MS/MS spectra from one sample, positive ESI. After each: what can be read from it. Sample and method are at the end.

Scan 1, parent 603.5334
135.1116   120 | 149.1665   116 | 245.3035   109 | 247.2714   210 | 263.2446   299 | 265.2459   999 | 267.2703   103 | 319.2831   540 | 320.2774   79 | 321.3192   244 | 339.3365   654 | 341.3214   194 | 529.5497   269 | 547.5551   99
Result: Tentative composition C39H71O4+. RT 28.3 min.

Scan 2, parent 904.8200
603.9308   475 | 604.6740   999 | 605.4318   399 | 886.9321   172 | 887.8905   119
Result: Tentative composition C57H108NO6+. The selected precursor is its M+2 isotope peak. RT 28.2 min.

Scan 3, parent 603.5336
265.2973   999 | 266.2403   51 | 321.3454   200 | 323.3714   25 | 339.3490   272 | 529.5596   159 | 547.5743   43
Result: The ion is C39H71O4+. This scan alone may not settle the call. RT 28.2 min.

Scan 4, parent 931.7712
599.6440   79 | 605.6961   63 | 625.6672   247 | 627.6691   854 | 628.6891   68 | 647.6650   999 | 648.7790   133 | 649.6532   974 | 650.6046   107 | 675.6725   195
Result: The ion is C59H104NaO6+. This scan alone may not settle the call. RT 28.1 min.

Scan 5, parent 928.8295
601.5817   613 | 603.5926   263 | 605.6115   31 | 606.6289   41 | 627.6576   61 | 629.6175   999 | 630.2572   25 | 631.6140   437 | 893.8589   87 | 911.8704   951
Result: Tentative composition C59H110NO6+. This scan alone may not settle the call. RT 28.3 min.

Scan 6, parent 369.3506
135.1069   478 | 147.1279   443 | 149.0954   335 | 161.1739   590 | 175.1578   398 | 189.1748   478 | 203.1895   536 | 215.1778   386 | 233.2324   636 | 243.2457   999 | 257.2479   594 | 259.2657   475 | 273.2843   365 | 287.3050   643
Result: Tentative composition C27H45+. This scan alone may not settle the call. Some main peaks are unassigned, so the spectrum may be mixed. RT 28.4 min.

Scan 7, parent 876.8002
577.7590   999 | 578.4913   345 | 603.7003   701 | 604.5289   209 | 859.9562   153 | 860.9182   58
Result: Tentative composition C55H106NO6+. RT 28.1 min.

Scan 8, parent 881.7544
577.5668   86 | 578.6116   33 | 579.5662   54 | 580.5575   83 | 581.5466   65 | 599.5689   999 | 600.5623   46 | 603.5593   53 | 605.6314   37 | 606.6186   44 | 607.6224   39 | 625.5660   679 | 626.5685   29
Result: The ion is C55H102NaO6+. This scan alone may not settle the call. RT 28.2 min.

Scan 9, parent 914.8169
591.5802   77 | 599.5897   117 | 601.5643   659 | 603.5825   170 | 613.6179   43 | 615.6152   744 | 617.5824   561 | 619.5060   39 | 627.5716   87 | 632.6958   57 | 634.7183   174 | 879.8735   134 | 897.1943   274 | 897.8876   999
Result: Tentative composition C58H108NO6+. RT 28.1 min.

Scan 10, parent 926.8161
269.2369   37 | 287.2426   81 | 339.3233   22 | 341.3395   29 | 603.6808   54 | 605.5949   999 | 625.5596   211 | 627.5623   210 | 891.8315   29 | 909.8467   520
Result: The ion is C59H108NO6+. This scan alone may not settle the call. RT 28.1 min.

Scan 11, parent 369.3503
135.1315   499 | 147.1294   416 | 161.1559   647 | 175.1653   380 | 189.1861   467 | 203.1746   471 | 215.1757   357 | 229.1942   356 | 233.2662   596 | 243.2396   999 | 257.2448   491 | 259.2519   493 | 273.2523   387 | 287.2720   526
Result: Tentative composition C27H45+. This scan alone may not settle the call. Some main peaks are unassigned, so the spectrum may be mixed. RT 28.2 min.

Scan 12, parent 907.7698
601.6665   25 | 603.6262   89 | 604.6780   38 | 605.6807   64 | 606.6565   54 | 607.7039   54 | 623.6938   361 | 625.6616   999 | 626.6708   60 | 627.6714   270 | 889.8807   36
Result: C57H104NaO6+; most likely C57H104O6 as [M+Na]+. No structure assigned. Likely class: Glycerolipids. This scan alone may not settle the call. Confidence 0.91. RT 28.3 min.

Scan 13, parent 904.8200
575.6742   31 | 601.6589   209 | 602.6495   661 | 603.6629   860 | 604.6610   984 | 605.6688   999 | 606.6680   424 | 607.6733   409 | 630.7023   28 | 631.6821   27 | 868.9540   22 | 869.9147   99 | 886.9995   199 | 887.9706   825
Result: Tentative composition C57H108NO6+. The selected precursor is its M+2 isotope peak. RT 28.3 min.

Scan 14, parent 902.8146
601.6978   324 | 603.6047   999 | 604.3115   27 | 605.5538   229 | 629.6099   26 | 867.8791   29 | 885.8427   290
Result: Tentative composition C57H108NO6+. RT 28.3 min.

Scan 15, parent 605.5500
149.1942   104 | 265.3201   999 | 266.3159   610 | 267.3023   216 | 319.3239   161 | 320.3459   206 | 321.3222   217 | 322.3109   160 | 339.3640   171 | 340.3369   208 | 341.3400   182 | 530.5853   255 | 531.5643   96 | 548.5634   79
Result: The ion is C39H73O4+. This scan alone may not settle the call. RT 28.3 min.

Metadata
Organism: Homo sapiens
MS platform: LTQ Velos ETD
This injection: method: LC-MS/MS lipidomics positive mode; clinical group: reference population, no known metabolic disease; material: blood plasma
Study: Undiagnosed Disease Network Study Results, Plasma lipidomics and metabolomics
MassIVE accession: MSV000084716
